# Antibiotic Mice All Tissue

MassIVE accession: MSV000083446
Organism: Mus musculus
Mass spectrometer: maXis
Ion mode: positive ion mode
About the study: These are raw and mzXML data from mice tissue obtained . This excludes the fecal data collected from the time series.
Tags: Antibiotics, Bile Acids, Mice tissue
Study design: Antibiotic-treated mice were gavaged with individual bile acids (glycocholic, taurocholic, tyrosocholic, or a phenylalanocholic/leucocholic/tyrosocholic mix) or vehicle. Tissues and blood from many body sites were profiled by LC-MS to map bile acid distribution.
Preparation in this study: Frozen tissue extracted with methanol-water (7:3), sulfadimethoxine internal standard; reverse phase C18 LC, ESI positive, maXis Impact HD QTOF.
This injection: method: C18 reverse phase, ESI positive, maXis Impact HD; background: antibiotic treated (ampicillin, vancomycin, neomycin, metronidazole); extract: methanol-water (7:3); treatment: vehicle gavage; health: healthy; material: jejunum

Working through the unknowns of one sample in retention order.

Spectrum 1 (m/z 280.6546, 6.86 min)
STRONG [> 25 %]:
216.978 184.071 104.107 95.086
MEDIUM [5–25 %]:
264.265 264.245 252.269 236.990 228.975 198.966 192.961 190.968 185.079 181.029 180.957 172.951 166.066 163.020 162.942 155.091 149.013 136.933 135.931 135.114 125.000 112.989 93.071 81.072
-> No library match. No confident formula.

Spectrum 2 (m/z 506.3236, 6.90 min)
STRONG [> 25 %]:
365.305 [C23H41O3+] 184.074 [C12H10NO+]
MEDIUM [5–25 %]:
367.316 365.269 [C22H37O4+] 334.305 291.265 277.220 274.269 198.054 [C12H8NO2+] 195.175 179.088 175.149 174.028 155.013 149.131 124.999 [C2H6O4P+] 113.099 109.091 109.077 104.105 98.984 [H4O4P+] 95.084 81.074
WEAK [≤ 5 %]:
366.316 337.198 170.979 107.080 105.073
-> Ion formula probably C25H49NO7P+. Likely class: Glycerophospholipids.

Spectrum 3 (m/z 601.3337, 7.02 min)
STRONG [> 25 %]:
341.305 [C21H41O3+]
MEDIUM [5–25 %]:
342.305 155.011 [C3H8O5P+] 98.984 [H4O4P+]
WEAK [≤ 5 %]:
343.306 335.073 [C9H20O11P+] 317.062 268.273 267.265 261.034 173.020 [C3H10O6P+] 123.118 109.101 97.100
-> Probably LPI 18:0, C27H53O12P, as [M+H]+.

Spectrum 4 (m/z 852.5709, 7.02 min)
STRONG [> 25 %]:
533.345 532.334 473.263 [C24H42O7P+] 104.108 [C5H14NO+]
MEDIUM [5–25 %]:
534.338 530.360 [C28H53NO6P+] 184.075 [C12H10NO+]
WEAK [≤ 5 %]:
548.304 532.260 531.363 510.357 [C32H48NO4+] 474.266 471.290 327.305 291.268 169.033 120.081 105.111
-> Ion formula probably C47H83NO10P+.

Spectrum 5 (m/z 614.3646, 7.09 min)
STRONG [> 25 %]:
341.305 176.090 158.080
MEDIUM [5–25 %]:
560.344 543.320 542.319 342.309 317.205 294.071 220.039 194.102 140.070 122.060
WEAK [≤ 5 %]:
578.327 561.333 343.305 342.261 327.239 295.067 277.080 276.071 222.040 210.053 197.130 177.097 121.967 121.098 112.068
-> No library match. No confident formula. By mass alone: 140.070 C7H10NO2+, 122.060 C7H8NO+.

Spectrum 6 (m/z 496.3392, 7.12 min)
STRONG [> 25 %]:
184.073 [C5H15NO4P+]
MEDIUM [5–25 %]:
185.077 125.000 [C2H6O4P+] 104.109 98.986 86.094
WEAK [≤ 5 %]:
478.339 313.280 269.225 183.045 155.011 147.110 121.095 81.070
-> The ion is C24H51NO7P+. Likely class: Glycerophospholipids. A better scan would help confirm this.

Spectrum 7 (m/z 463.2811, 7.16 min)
STRONG [> 25 %]:
337.273 [C21H37O3+] 183.041 [C5H12O5P+] 155.010 [C3H8O5P+] 127.016 [C2H8O4P+] 98.984 [H4O4P+] 95.085 [C7H11+]
MEDIUM [5–25 %]:
338.275 263.239 189.163 [C14H21+] 175.149 161.133 [C12H17+] 153.129 149.129 147.117 [C11H15+] 137.131 [C10H17+] 135.115 133.104 123.113 121.099 119.088 111.081 [C7H11O+] 109.103 107.083 105.068 95.053 93.069 [C7H9+] 81.070 [C6H9+] 79.054 [C6H7+]
-> [M+H]+ of C23H43O7P; a weak lead is CCCCCC=CCC=CCCCCCCCC(=O)OCC(O)COP(=O)(O)OCC or something close to it. Likely class: Glycerophospholipids.
Possible structures for C23H43O7P [M+H]+ (probability): CCCCCC=CCC=CCCCCCCCC(=O)OCC(O)COP(=O)(O)OCC 0.41; CCCCCC=CCC=CCCCCCCCC(=O)OC(CO)COP(=O)(O)OCC (in silico) 0.05; something else 0.54

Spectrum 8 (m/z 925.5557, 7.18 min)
STRONG [> 25 %]:
337.273 [C21H37O3+] 183.042 [C5H12O5P+]
MEDIUM [5–25 %]:
445.268 [C23H42O6P+] 339.278 338.277 263.236 [C18H31O+] 201.051 [C5H14O6P+] 155.010 [C3H8O5P+]
WEAK [≤ 5 %]:
446.274 127.016
-> [2M+H]+ of C23H43O7P; a weak lead is CCCCCC=CCC=CCCCCCCCC(=O)OCC(O)COP(=O)(O)OCC or something close to it. Likely class: Glycerophospholipids. Another ion of the same compound would help confirm this.

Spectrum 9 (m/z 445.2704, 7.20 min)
STRONG [> 25 %]:
183.040 155.011 [C5H8KO3+] 98.984 [C2H4KO2+]
MEDIUM [5–25 %]:
156.012 147.119
WEAK [≤ 5 %]:
264.267 176.161 157.016 154.943 85.027
-> Ion formula probably C25H42KO4+. Another ion of the same compound would help confirm this.

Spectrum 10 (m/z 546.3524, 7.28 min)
STRONG [> 25 %]:
341.305 [C21H41O3+] 184.071 [C9H12O4+•] 146.981 [C2H5NaO4P+]
MEDIUM [5–25 %]:
546.346 [C26H54NNaO7P+ (precursor)] 488.293 487.279 [C23H45NaO7P+ loss of C3H9N] 461.262 [C21H43NaO7P+ loss of C5H11N] 342.308 319.184 257.009 104.098
WEAK [≤ 5 %]:
488.232 342.350 337.288 285.280 282.036 221.947 218.990 199.142 187.174 186.081 166.993 155.010 147.085 109.102 93.068 81.070
-> Probably LPC 18:0, C26H54NO7P, as [M+Na]+.

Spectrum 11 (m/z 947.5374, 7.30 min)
STRONG [> 25 %]:
485.263 183.041
MEDIUM [5–25 %]:
487.271 486.269 482.325 361.272 [C23H37O3+] 341.307 337.273 [C21H37O3+] 287.241 201.050
WEAK [≤ 5 %]:
483.340 464.314 445.264 338.277 288.240 269.227 263.240 216.064 203.175 189.161 155.011 98.984
-> C46H86NaO14P2+; most likely C23H43O7P as [2M+Na]+. No structure assigned. Likely class: Glycerophospholipids. Another ion of the same compound would help confirm this.

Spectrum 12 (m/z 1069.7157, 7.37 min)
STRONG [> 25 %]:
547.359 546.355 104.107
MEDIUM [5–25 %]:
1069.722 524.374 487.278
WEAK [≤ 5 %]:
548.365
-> The ion is C52H108N2NaO14P2+. Much of the strong signal is not assigned to this ion.

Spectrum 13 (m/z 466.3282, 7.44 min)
STRONG [> 25 %]:
294.315 [C20H40N+] 155.010 [C3H8O5P+]
MEDIUM [5–25 %]:
312.323 311.294 [C20H39O2+] 295.314 263.235 183.040 [C5H12O5P+] 135.116 [C10H15+] 109.103 98.985 [H4O4P+] 95.085 [C7H11+] 84.083
WEAK [≤ 5 %]:
337.279 313.331 190.964 149.134 144.064 139.037 128.000 126.988 125.001 109.065 [C7H9O+] 107.077 105.065 93.072 85.080
-> C23H49NO6P+; most likely C23H48NO6P as [M+H]+. No structure assigned. Likely class: Glycerophospholipids.

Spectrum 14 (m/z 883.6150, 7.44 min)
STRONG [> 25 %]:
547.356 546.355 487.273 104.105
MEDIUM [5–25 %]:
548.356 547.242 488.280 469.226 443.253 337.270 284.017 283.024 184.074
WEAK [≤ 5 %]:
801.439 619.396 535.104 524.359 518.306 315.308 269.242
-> Ion formula probably C48H88N2O10P+. A better scan would help confirm this.

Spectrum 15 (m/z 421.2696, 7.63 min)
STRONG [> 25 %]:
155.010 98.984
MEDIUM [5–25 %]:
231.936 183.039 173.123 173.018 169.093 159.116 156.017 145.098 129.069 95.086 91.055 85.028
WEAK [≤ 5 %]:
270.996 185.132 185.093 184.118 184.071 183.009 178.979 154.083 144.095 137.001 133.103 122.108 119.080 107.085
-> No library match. No confident formula. By mass alone: 159.116 C12H15+, 129.069 C10H9+, 95.086 C7H11+, 85.028 C4H5O2+.
